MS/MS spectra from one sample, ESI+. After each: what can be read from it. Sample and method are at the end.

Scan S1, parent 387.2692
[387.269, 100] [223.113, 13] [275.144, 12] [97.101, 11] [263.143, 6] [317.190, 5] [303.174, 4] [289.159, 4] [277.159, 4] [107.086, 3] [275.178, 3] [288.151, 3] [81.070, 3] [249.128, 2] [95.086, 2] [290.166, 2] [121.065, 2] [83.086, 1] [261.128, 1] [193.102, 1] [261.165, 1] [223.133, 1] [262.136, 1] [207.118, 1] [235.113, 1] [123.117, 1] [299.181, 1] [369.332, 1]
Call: Ranked ion formulas (unconfirmed): C28H35O+ (score 0.76, explains 87%). If C28H35O+: assigned ions: 317.190 C23H25O+, 299.181 C23H23+, 289.159 C21H21O+, 277.159 C20H21O+, 275.144 C20H19O+, 263.143 C19H19O+, 261.165 C20H21+, 261.128 C19H17O+, 249.128 C18H17O+, 223.113 C16H15O+, 207.118 C16H15+, 193.102 C15H13+, 123.117 C9H15+, 121.065 C8H9O+, 107.086 C8H11+, 97.101 C7H13+, 95.086 C7H11+, 83.086 C6H11+, 81.070 C6H9+. Retention time: 11.9 min.

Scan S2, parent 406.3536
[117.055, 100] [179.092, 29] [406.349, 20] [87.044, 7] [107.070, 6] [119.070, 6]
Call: Ion formula probably C22H48NO5+. Retention time: 11.8 min.
Annotated peaks: m/z 406.349 C22H48NO5+ (precursor); m/z 179.092 C7H15O5+; m/z 119.070 C5H11O3+; m/z 117.055 C5H9O3+; m/z 107.070 C4H11O3+; m/z 87.044 C4H7O2+

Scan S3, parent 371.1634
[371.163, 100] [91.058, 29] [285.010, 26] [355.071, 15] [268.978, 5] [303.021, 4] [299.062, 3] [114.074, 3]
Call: Likely siloxane background ion. Retention time: 12.0 min.

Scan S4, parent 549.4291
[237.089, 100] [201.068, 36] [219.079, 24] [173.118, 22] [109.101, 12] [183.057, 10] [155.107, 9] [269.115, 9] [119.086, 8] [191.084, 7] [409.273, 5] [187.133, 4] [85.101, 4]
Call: Ranked ion formulas (unconfirmed): C30H62O6P+ (score 0.49, explains 98%); C35H58NaO3+ (score 0.12, explains 93%). Low-mass fragments fit 173.118 C9H17O3+, 155.107 C9H15O2+, 119.086 C9H11+, 109.101 C8H13+. Retention time: 12.1 min.

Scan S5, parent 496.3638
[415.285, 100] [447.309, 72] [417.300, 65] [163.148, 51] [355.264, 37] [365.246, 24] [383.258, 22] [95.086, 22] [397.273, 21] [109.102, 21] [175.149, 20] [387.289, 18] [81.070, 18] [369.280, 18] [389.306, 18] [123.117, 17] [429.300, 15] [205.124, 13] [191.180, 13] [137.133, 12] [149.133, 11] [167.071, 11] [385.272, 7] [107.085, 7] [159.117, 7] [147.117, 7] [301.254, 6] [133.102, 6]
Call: Ion formula probably C28H50NO6+. Retention time: 11.8 min.
Ranked candidates for C28H46O6 [M+NH4]+: C=CC(C)(CCC1C(=C)CCC2C(C)(C)CCCC12C)OC1OC(C)C(O)C(O)C1OC(C)=O (0.10); CCCCCCCCC=CC=C(C)C1OC(=O)CC(O)CCC(C)(O)C(OC(C)=O)C=CC1C (0.06); C=CC(C)(CCC1C(C)=CCC2C(C)(C)CCCC12C)OC1OC(C)C(OC(C)=O)C(O)C1O (0.06); none of these (0.78)
Annotated peaks: m/z 429.300 C27H41O4+ (loss of CH9NO2); m/z 417.300 C26H41O4+ (loss of C2H9NO2); m/z 415.285 C26H39O4+ (loss of C2H11NO2); m/z 397.273 C26H37O3+ (loss of C2H13NO3); m/z 389.306 C25H41O3+; m/z 387.289 C25H39O3+; m/z 383.258 C25H35O3+; m/z 369.280 C25H37O2+; m/z 301.254 C21H33O+; m/z 205.124 C13H17O2+; m/z 191.180 C14H23+; m/z 175.149 C13H19+; m/z 167.071 C9H11O3+; m/z 163.148 C12H19+; m/z 159.117 C12H15+; m/z 149.133 C11H17+; m/z 147.117 C11H15+; m/z 137.133 C10H17+; m/z 133.102 C10H13+; m/z 123.117 C9H15+; m/z 109.102 C8H13+; m/z 107.085 C8H11+; m/z 95.086 C7H11+; m/z 81.070 C6H9+

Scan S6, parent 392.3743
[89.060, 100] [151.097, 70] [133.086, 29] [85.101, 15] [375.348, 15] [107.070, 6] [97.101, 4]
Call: Likely 2-[2-(2-hexadecoxyethoxy)ethoxy]ethanol, CCCCCCCCCCCCCCCCOCCOCCOCCO or a close isomer (C22H46O4, [M+NH4]+). Likely class: Organooxygen compounds. Retention time: 11.9 min.
Ranked candidates for C22H46O4 [M+NH4]+: 2-[2-(2-hexadecoxyethoxy)ethoxy]ethanol, CCCCCCCCCCCCCCCCOCCOCCOCCO (0.71); none of these (0.29)
Annotated peaks: m/z 375.348 C22H47O4+ (loss of NH3); m/z 151.097 C6H15O4+; m/z 107.070 C4H11O3+; m/z 97.101 C7H13+; m/z 85.101 C6H13+

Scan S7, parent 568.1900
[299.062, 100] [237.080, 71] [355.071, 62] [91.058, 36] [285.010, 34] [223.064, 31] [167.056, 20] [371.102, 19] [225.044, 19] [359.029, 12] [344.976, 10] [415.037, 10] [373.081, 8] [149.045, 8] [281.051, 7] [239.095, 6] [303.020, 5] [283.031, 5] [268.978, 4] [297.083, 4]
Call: Likely siloxane background ion. Retention time: 11.8 min.

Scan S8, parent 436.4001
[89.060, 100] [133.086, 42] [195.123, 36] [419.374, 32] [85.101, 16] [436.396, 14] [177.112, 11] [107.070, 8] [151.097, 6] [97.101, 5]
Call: Likely 2-[2-[2-(2-hexadecoxyethoxy)ethoxy]ethoxy]ethanol, CCCCCCCCCCCCCCCCOCCOCCOCCOCCO or a close isomer (C24H50O5, [M+NH4]+). Likely class: Organooxygen compounds. Retention time: 11.9 min.
Ranked candidates for C24H50O5 [M+NH4]+: 2-[2-[2-(2-hexadecoxyethoxy)ethoxy]ethoxy]ethanol, CCCCCCCCCCCCCCCCOCCOCCOCCOCCO (0.73); none of these (0.27)
Annotated peaks: m/z 436.396 C24H54NO5+ (precursor); m/z 419.374 C24H51O5+ (loss of NH3); m/z 195.123 C8H19O5+; m/z 151.097 C6H15O4+; m/z 107.070 C4H11O3+; m/z 97.101 C7H13+; m/z 85.101 C6H13+

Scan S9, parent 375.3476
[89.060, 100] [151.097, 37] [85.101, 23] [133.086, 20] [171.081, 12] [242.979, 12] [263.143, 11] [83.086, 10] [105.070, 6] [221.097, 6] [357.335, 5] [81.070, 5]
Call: [M+H]+ of C22H46O4; a weak lead is 2-[2-(2-hexadecoxyethoxy)ethoxy]ethanol, CCCCCCCCCCCCCCCCOCCOCCOCCO or something close to it. Likely class: Organooxygen compounds. Retention time: 11.9 min.
Ranked candidates for C22H46O4 [M+H]+: 2-[2-(2-hexadecoxyethoxy)ethoxy]ethanol, CCCCCCCCCCCCCCCCOCCOCCOCCO (0.69); none of these (0.31)
Annotated peaks: m/z 151.097 C6H15O4+; m/z 105.070 C8H9+; m/z 85.101 C6H13+; m/z 83.086 C6H11+; m/z 81.070 C6H9+

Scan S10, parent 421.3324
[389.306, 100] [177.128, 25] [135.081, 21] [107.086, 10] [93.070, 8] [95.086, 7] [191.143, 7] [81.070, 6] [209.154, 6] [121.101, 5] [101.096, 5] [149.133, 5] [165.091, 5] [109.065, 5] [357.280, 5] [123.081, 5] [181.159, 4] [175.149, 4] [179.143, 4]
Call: Likely formula C26H44O4 ([M+H]+, ion C26H45O4+). Retention time: 11.8 min.
Annotated peaks: m/z 389.306 C25H41O3+ (loss of CH4O); m/z 357.280 C24H37O2+ (loss of C2H8O2); m/z 209.154 C13H21O2+; m/z 191.143 C13H19O+; m/z 181.159 C12H21O+; m/z 179.143 C12H19O+; m/z 177.128 C12H17O+; m/z 175.149 C13H19+; m/z 165.091 C10H13O2+; m/z 149.133 C11H17+; m/z 135.081 C9H11O+; m/z 123.081 C8H11O+; m/z 121.101 C9H13+; m/z 109.065 C7H9O+; m/z 107.086 C8H11+; m/z 101.096 C6H13O+; m/z 95.086 C7H11+; m/z 93.070 C7H9+; m/z 81.070 C6H9+

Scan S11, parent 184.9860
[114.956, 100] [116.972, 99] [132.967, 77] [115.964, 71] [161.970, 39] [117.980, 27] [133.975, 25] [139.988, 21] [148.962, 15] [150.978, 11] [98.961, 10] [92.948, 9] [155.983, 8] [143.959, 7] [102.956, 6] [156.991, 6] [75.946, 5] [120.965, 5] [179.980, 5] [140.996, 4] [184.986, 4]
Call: Likely inorganic or metal-containing ion. Retention time: 11.8 min.

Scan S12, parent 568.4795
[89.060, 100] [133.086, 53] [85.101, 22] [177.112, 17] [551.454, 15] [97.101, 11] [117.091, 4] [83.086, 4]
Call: [M+NH4]+ of C30H62O8; a weak lead is CCCCCCCCCCCCCCCCOCCOCCOCCOCCOCCOCCOCCO or something close to it. Likely class: Organooxygen compounds. Retention time: 11.8 min.
Ranked candidates for C30H62O8 [M+NH4]+: CCCCCCCCCCCCCCCCOCCOCCOCCOCCOCCOCCOCCO (0.69); none of these (0.31)
Annotated peaks: m/z 551.454 C30H63O8+ (loss of NH3); m/z 117.091 C6H13O2+; m/z 97.101 C7H13+; m/z 85.101 C6H13+; m/z 83.086 C6H11+

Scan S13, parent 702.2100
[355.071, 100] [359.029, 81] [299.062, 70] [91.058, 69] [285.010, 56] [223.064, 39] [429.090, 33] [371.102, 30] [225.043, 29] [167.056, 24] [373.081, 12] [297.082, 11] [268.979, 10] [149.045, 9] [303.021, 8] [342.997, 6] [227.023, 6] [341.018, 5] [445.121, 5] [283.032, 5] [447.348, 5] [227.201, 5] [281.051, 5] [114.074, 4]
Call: Likely siloxane background ion. Retention time: 12.0 min.

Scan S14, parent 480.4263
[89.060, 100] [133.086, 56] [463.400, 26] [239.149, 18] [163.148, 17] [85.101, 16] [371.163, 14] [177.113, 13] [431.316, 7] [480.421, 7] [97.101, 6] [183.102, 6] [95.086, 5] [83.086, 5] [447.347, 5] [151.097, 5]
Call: [M+NH4]+ of C26H54O6; a weak lead is 2-[2-[2-[2-(2-hexadecoxyethoxy)ethoxy]ethoxy]ethoxy]ethanol, CCCCCCCCCCCCCCCCOCCOCCOCCOCCOCCO or something close to it. Likely class: Organooxygen compounds. Retention time: 11.9 min.
Ranked candidates for C26H54O6 [M+NH4]+: 2-[2-[2-[2-(2-hexadecoxyethoxy)ethoxy]ethoxy]ethoxy]ethanol, CCCCCCCCCCCCCCCCOCCOCCOCCOCCOCCO (0.68); none of these (0.32)
Annotated peaks: m/z 480.421 C26H58NO6+ (precursor); m/z 463.400 C26H55O6+ (loss of NH3); m/z 239.149 C10H23O6+; m/z 183.102 C10H15O3+; m/z 163.148 C12H19+; m/z 151.097 C6H15O4+; m/z 97.101 C7H13+; m/z 95.086 C7H11+; m/z 85.101 C6H13+; m/z 83.086 C6H11+

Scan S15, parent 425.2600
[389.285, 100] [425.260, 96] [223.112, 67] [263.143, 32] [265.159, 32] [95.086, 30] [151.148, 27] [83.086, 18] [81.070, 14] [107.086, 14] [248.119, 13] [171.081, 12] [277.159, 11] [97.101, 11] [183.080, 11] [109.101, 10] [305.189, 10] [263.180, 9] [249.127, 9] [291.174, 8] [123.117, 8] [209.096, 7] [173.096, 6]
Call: Low-mass fragments fit 151.148 C11H19+, 123.117 C9H15+, 109.101 C8H13+, 107.086 C8H11+, 97.101 C7H13+, 95.086 C7H11+, 83.086 C6H11+, 81.070 C6H9+. Retention time: 11.8 min.

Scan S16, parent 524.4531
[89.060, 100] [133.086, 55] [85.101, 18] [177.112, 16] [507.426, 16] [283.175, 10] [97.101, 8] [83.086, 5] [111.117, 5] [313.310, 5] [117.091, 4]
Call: [M+NH4]+ of C28H58O7; a weak lead is CCCCCCCCCCCCCCCCOCCOCCOCCOCCOCCOCCO or something close to it. Likely class: Organooxygen compounds. Retention time: 11.8 min.
Ranked candidates for C28H58O7 [M+NH4]+: CCCCCCCCCCCCCCCCOCCOCCOCCOCCOCCOCCO (0.57); none of these (0.43)
Annotated peaks: m/z 507.426 C28H59O7+ (loss of NH3); m/z 283.175 C12H27O7+; m/z 117.091 C6H13O2+; m/z 111.117 C8H15+; m/z 97.101 C7H13+; m/z 85.101 C6H13+; m/z 83.086 C6H11+

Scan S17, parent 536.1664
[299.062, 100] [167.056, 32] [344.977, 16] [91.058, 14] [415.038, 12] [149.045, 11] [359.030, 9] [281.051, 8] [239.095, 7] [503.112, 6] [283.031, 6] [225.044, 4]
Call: Likely siloxane background ion. Retention time: 12.1 min.

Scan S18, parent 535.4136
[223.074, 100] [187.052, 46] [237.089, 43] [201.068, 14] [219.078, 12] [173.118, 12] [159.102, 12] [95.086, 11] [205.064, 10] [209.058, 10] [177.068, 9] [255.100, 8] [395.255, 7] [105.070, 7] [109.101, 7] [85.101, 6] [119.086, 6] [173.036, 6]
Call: Ranked ion formulas (unconfirmed): C29H60O6P+ (score 0.29, explains 96%). Low-mass fragments fit 173.118 C9H17O3+, 159.102 C8H15O3+, 119.086 C9H11+, 109.101 C8H13+, 105.070 C8H9+, 95.086 C7H11+, 85.101 C6H13+. Retention time: 11.9 min.

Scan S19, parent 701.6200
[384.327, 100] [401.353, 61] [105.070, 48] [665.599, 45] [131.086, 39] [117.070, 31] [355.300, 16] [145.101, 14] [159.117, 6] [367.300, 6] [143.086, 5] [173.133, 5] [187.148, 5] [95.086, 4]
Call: [M+H]+ of C44H80N2O4; a weak lead is CCCCCCC(O)CCCCCCCCCCC(=O)NCc1cccc(CNC(=O)CCCCCCCCCCC(O)CCCCCC)c1 or something close to it. Likely class: Fatty Acyls. Retention time: 12.1 min.
Ranked candidates for C44H80N2O4 [M+H]+: CCCCCCC(O)CCCCCCCCCCC(=O)NCc1cccc(CNC(=O)CCCCCCCCCCC(O)CCCCCC)c1 (0.53); none of these (0.47)
Annotated peaks: m/z 665.599 C44H77N2O2+ (loss of 2 H2O); m/z 401.353 C26H45N2O+; m/z 384.327 C26H42NO+; m/z 367.300 C26H39O+; m/z 355.300 C25H39O+; m/z 187.148 C14H19+; m/z 173.133 C13H17+; m/z 159.117 C12H15+; m/z 145.101 C11H13+; m/z 143.086 C11H11+; m/z 131.086 C10H11+; m/z 117.070 C9H9+; m/z 105.070 C8H9+; m/z 95.086 C7H11+

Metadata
Source given for the study: environmental samples
Mass spectrometer: Q Exactive
Setting: coral reef, Moorea
Material: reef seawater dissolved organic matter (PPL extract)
Extract: solid-phase extraction (PPL)
Data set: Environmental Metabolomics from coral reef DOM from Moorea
